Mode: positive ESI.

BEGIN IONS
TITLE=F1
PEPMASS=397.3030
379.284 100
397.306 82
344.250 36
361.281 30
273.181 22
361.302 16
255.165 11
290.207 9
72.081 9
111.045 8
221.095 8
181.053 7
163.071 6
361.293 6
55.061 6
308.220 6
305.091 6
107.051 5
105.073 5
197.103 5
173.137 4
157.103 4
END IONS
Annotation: Tentative composition C22H41N2O4+. This scan alone may not settle the call. Observed at 15.6 min.

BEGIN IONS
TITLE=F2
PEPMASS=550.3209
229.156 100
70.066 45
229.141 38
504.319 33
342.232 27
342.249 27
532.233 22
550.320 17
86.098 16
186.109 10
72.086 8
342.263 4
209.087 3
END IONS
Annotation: Precursor loses CH2O2 to 504.319. By mass alone: 70.066 C4H8N+. Formula: undetermined. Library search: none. Observed at 15.6 min.

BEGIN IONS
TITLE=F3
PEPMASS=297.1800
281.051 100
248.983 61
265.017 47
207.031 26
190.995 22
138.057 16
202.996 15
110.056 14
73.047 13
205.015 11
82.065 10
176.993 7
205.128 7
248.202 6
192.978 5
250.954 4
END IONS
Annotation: Likely siloxane background ion. (p = 0.95). Observed at 15.7 min.

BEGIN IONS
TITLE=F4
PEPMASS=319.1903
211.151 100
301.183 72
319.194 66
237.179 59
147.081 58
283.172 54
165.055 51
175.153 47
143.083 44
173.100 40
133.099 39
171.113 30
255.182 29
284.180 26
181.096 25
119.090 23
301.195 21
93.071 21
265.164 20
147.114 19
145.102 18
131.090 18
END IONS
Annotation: By mass alone: 145.102 C11H13+, 93.071 C7H9+. Formula: undetermined. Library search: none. Observed at 15.7 min.

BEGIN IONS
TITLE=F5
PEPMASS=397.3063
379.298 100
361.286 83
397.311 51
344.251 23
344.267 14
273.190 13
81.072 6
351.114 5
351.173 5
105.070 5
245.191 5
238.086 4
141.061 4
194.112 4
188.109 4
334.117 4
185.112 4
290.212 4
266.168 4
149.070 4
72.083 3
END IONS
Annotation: Precursor loses H2O to 379.298, 2 H2O to 361.286. Formula candidates: C22H41N2O4+, score 0.56. Top candidate: [M+H]+ of C22H40N2O4. Under C22H41N2O4+: main product ions: 379.298 C22H39N2O3+, 361.286 C22H37N2O2+, 105.070 C8H9+. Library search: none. Observed at 15.8 min.

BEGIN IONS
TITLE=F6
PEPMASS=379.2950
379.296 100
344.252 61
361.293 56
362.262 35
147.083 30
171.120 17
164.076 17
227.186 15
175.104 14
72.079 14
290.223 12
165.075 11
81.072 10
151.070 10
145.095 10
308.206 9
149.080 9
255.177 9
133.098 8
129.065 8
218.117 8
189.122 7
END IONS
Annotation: Tentative composition C22H39N2O3+. This ion alone may not settle the call. Observed at 15.8 min.

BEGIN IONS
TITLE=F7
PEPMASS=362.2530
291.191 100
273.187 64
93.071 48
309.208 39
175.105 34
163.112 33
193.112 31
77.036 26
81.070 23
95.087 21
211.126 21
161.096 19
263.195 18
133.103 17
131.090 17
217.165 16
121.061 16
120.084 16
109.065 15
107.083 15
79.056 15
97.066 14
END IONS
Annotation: Tentative composition C18H36NO6+. The call may need more than this one scan. Much of the strong signal is not assigned to this ion. Observed at 15.8 min.

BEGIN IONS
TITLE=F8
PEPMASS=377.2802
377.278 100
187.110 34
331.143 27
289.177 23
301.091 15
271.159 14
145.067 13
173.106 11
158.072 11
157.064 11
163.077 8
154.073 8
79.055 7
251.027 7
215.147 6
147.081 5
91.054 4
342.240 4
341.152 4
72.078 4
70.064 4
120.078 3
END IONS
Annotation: By mass alone: 91.054 C7H7+, 79.055 C6H7+, 70.064 C4H8N+. Formula: undetermined. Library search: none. Observed at 15.8 min.

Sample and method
Source given for the study: vinegar
Instrument: Agilent 5977B,  TripleTOF5600
This injection: material: commercial vinegar
Project: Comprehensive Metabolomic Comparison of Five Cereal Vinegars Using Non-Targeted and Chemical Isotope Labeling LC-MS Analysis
